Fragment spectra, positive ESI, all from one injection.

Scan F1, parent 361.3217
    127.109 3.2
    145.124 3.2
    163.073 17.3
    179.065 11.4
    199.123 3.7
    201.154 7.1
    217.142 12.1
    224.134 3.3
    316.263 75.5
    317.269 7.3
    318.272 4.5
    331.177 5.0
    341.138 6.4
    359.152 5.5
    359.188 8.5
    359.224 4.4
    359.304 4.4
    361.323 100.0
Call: Ion formula C23H41N2O+; adduct and structure open. This scan alone may not settle the call. Confidence 0.95. Elutes at 4.1 min.
Peaks:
316.263 C21H34NO+ (loss of C2H7N)
361.323 C23H41N2O+ precursor

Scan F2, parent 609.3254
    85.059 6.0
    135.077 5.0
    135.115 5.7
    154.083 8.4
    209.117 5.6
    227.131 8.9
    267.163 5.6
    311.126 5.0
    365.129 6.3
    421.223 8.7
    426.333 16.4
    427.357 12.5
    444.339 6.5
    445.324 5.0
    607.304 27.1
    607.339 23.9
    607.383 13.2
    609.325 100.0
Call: Best ion formula, uncertain: C30H50NaO11+. Another ion of the same compound would help confirm this. Elutes at 4.1 min.

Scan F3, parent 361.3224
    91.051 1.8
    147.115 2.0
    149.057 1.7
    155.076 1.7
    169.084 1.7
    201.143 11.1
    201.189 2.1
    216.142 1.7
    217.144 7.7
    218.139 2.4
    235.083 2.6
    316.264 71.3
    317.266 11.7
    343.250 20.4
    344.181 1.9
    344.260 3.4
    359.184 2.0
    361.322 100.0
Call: Ion formula C23H41N2O+; adduct and structure open. This scan alone may not settle the call. Confidence 0.93. Elutes at 4.1 min.
Peaks:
316.264 C21H34NO+ (loss of C2H7N)
361.322 C23H41N2O+ precursor

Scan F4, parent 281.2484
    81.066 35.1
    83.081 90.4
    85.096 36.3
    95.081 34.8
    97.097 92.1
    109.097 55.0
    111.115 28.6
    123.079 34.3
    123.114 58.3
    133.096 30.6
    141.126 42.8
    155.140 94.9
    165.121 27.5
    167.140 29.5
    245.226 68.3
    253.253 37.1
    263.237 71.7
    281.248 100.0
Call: Ion formula C18H33O2+; adduct and structure open. Much of the strong signal is not assigned to this ion. Elutes at 4.2 min.

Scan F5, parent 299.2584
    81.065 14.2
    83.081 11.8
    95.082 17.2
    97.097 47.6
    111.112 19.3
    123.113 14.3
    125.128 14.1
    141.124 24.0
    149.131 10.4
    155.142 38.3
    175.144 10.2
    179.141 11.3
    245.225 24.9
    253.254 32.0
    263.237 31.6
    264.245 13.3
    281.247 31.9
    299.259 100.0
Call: Ion formula C18H35O3+; adduct and structure open. This scan alone may not settle the call. Elutes at 4.3 min.

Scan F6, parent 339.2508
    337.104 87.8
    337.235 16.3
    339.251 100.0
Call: Best ion formula, uncertain: C18H36NaO4+. This scan alone may not settle the call. Elutes at 4.3 min.

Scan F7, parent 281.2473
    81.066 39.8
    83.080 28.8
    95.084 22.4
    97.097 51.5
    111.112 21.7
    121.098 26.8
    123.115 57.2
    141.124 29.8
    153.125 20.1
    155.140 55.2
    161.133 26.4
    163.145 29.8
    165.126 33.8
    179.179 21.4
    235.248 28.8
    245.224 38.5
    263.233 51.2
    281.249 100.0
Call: Ion formula C18H33O2+; adduct and structure open. Much of the strong signal is not assigned to this ion. Elutes at 4.3 min.

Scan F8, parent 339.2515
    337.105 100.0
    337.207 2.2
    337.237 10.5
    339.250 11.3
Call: Best ion formula, uncertain: C18H36NaO4+. Much of the strong signal is not assigned to this ion. Elutes at 4.3 min.

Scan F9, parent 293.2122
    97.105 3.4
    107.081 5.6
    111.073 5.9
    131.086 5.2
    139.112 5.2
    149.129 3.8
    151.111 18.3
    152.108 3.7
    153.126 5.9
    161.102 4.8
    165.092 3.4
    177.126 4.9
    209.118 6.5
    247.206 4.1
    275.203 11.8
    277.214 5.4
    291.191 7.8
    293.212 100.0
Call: Best ion formula, uncertain: C18H29O3+. Elutes at 4.3 min.

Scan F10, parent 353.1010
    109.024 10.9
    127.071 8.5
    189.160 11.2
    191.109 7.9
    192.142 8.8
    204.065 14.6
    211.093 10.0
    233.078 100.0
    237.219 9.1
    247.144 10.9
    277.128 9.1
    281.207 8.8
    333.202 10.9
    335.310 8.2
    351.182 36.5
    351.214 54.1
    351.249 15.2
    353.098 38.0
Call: Ion formula C18H18NaO6+; adduct and structure open. This scan alone may not settle the call. Elutes at 4.3 min.

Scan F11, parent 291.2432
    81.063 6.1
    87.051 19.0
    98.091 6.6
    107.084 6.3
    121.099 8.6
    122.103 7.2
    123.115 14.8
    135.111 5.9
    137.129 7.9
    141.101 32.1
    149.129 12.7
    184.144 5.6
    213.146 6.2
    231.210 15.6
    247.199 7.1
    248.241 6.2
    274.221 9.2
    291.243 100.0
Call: Ion formula C18H31N2O+; adduct and structure open. This scan alone may not settle the call. Elutes at 4.3 min.

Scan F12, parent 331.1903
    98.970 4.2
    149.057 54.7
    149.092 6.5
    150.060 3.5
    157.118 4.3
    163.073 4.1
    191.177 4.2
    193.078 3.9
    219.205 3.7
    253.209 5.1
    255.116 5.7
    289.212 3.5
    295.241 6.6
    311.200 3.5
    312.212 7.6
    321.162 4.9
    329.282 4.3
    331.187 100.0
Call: Likely formula C18H28O4 ([M+Na]+, ion C18H28NaO4+). Another ion of the same compound would help confirm this. Confidence 0.73. Elutes at 4.4 min.
Peaks:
98.970 CNaO4+
149.092 C8H14NaO+
163.073 C8H12NaO2+
331.187 C18H28NaO4+ precursor

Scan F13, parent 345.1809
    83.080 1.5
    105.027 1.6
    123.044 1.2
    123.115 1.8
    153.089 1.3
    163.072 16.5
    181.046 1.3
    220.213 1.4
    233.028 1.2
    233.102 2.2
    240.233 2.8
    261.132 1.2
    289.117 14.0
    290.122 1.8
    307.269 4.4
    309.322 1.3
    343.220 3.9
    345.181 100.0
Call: Best ion formula, uncertain: C19H25N2O4+. This scan alone may not settle the call. Elutes at 4.4 min.

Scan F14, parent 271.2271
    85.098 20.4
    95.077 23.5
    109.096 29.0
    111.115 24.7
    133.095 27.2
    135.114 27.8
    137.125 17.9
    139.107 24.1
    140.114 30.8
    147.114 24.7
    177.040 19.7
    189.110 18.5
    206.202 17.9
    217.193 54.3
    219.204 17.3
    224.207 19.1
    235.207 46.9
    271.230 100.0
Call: Best ion formula, uncertain: C16H31O3+. Elutes at 4.4 min.

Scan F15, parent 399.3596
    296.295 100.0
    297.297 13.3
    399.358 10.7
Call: [M+H]+ of C23H46N2O3; probably pendecamaine, CCCCCCCCCCCCCCCC(=O)NCCC[N+](C)(C)CC(=O)[O-] or a near isomer. Likely class: Carboxylic acids and derivatives. Confidence 0.80. Elutes at 4.4 min.
Peaks:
296.295 C19H38NO+
399.358 C23H47N2O3+ precursor
Candidates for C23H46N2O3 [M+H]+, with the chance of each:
pendecamaine, CCCCCCCCCCCCCCCC(=O)NCCC[N+](C)(C)CC(=O)[O-] (0.80)
something else (0.20)

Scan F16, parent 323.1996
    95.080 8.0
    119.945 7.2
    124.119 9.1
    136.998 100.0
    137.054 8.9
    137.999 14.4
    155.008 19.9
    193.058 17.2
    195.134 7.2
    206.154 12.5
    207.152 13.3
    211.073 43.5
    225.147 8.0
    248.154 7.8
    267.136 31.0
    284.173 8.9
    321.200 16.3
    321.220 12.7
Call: Likely formula C15H31O5P ([M+H]+, ion C15H32O5P+). This scan alone may not settle the call. Confidence 0.74. Elutes at 4.4 min.
Peaks:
136.998 C3H6O4P+
155.008 C3H8O5P+
211.073 C7H16O5P+
267.136 C11H24O5P+ (loss of C4H8)

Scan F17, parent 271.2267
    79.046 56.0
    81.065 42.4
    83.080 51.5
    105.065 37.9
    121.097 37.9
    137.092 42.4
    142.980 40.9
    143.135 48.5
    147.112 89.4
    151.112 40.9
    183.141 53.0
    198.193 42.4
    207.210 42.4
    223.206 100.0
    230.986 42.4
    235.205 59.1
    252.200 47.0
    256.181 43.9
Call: Best ion formula, uncertain: C16H31O3+. Elutes at 4.4 min.

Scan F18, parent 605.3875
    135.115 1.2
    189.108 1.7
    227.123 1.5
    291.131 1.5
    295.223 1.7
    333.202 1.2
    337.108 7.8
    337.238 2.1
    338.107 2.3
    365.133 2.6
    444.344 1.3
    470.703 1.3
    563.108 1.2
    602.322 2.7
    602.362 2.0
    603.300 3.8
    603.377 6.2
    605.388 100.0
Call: Best ion formula, uncertain: C29H58NaO11+. Another ion of the same compound would help confirm this. Elutes at 4.4 min.

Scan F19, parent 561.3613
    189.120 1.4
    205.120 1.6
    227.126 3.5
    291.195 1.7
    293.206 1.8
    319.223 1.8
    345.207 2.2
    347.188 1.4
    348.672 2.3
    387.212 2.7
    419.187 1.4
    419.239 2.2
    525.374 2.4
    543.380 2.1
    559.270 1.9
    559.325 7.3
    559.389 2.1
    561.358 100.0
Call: Best ion formula, uncertain: C26H55N2NaO7P+. Another ion of the same compound would help confirm this. Elutes at 4.4 min.

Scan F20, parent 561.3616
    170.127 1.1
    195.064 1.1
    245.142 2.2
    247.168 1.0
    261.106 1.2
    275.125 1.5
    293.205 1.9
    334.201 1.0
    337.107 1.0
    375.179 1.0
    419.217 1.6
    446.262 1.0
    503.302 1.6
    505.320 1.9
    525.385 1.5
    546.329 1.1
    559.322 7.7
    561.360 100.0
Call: Best ion formula, uncertain: C26H55N2NaO7P+. Another ion of the same compound would help confirm this. Confidence 0.53. Elutes at 4.4 min.
Peaks:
419.217 C18H37NaO7P+
446.262 C20H42NNaO6P+
561.360 C26H55N2NaO7P+ precursor

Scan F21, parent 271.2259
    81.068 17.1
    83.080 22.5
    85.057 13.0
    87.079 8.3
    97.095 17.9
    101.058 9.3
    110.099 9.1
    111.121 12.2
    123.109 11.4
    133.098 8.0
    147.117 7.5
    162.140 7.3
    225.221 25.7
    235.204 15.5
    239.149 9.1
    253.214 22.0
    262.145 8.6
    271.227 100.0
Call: Best ion formula, uncertain: C16H31O3+. Elutes at 4.5 min.

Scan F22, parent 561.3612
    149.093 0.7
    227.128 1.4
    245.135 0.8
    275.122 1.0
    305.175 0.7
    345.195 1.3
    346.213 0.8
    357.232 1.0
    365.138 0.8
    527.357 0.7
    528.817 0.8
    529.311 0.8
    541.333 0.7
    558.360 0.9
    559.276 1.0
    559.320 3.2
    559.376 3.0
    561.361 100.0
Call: Best ion formula, uncertain: C27H54NaO10+. Another ion of the same compound would help confirm this. Elutes at 4.5 min.

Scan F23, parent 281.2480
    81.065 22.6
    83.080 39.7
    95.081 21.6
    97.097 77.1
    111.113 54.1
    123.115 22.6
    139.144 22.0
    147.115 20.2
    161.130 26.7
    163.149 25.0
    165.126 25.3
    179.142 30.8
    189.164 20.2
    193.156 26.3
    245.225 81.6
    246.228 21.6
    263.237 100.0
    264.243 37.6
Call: Ion formula C18H33O2+; adduct and structure open. This scan alone may not settle the call. Much of the strong signal is not assigned to this ion. Elutes at 4.5 min.

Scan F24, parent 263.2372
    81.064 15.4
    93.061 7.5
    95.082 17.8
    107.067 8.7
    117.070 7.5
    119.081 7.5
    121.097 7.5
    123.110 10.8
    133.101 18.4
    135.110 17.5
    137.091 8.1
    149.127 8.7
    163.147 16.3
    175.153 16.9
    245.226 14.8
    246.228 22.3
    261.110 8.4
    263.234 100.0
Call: Best ion formula, uncertain: C18H31O+. Elutes at 4.6 min.

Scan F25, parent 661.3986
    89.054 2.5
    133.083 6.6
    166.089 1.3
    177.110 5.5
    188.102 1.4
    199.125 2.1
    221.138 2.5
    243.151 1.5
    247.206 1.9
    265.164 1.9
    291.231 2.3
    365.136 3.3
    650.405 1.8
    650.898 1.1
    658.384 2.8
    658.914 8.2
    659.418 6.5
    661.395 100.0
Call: Best ion formula, uncertain: C30H61O15+. Elutes at 4.6 min.

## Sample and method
Species: Homo sapiens
Acquired on: maXis
Clinical group: healthy
Material: skin
Study: DrugMetabolism
Repository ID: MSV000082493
